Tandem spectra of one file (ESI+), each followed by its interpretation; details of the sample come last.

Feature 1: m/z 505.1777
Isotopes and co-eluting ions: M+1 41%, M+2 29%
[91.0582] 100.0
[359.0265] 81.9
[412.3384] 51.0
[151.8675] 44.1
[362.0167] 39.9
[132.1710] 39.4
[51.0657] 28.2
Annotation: Reads as siloxane background ion. A better scan would help confirm this. tR 214 s.

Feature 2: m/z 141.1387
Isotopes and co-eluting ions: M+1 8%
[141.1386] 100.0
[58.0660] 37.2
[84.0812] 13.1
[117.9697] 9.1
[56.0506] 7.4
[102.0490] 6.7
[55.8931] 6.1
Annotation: The ion is C8H17N2+. A better scan would help confirm this. tR 213 s.
Assigned peaks: m/z 141.1386 C8H17N2+ (precursor); m/z 84.0812 C5H10N+; m/z 58.0660 C3H8N+; m/z 56.0506 C3H6N+
Ranked candidates for C8H16N2 [M+H]+: N'-pent-4-ynylpropane-1,3-diamine, C#CCCCNCCCN: 0.12; something else: 0.88

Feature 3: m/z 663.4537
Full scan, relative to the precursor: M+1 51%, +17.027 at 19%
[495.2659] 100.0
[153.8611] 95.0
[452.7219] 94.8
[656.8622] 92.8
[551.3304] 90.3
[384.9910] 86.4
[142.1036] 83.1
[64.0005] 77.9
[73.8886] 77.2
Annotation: Tentatively Tris(2,4-di-tert-butylphenyl)phosphate, CC(C)(C)c1ccc(OP(=O)(Oc2ccc(C(C)(C)C)cc2C(C)(C)C)Oc2ccc(C(C)(C)C)cc2C(C)(C)C)c(C(C)(C)C)c1 (C42H63O4P, [M+H]+). Much of the strong signal is not assigned to this ion. tR 214 s.

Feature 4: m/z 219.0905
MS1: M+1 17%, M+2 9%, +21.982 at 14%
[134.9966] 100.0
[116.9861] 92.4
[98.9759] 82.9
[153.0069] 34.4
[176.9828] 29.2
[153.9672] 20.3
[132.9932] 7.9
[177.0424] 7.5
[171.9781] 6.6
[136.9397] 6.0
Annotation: Probably not a sample metabolite as such: calcium adduct ion, CaC8H19O4+. tR 212 s.

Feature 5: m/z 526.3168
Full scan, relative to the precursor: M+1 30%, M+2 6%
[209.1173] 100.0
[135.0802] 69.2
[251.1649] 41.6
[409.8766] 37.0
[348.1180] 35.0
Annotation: Likely formula C31H40O6 ([M+NH4]+, ion C31H44NO6+). Likely class: Benzene and substituted derivatives. A better scan would help confirm this. tR 213 s.
Assigned peaks: m/z 251.1649 C15H23O3+; m/z 209.1173 C12H17O3+; m/z 135.0802 C9H11O+
Ranked candidates for C31H40O6 [M+NH4]+: CC(C)OCC(O)COc1ccc(C(C)(C)c2ccc(OCC(O)COCc3ccccc3)cc2)cc1 (in silico): 0.17; something else: 0.83

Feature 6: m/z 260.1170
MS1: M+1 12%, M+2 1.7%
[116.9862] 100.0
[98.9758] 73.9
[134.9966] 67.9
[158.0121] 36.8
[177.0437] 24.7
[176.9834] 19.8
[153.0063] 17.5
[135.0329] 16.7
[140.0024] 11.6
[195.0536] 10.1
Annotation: Probably not a sample metabolite as such: calcium adduct ion, CaC10H22NO4+. tR 214 s.

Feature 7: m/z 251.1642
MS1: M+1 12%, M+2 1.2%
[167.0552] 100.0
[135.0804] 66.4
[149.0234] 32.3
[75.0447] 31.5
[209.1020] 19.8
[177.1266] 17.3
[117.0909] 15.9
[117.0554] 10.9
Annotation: Ion formula probably C15H23O3+. Much of the strong signal is not assigned to this ion. tR 212 s.

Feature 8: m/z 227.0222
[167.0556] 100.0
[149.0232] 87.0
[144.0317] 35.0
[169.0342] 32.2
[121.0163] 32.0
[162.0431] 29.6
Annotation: Reads as siloxane background ion. The spectrum may be mixed. tR 213 s.

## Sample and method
Organism: Homo sapiens
Mass spectrometer: Thermo Scientific Q Exactive Orbitrap
Method: lipidomics positive mode
Material: cerebrospinal fluid
Clinical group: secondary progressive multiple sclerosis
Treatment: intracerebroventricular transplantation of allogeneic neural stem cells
Time: 6 months after transplantation
Sample metadata: time group: FU6
Title: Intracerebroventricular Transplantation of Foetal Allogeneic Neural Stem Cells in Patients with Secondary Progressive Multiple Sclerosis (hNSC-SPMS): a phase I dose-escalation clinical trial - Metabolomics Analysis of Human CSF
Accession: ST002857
